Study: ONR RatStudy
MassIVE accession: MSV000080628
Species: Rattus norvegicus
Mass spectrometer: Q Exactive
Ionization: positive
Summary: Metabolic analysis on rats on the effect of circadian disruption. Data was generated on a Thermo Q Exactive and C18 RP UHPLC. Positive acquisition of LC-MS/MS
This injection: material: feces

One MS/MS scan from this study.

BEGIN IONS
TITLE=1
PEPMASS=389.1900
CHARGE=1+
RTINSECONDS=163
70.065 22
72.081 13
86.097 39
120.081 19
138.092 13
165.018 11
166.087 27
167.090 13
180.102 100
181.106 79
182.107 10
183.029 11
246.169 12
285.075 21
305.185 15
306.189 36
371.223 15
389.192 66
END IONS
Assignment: Fragments with one fitting formula: 138.092 C8H12NO+, 120.081 C8H10N+, 86.097 C5H12N+, 72.081 C4H10N+, 70.065 C4H8N+.
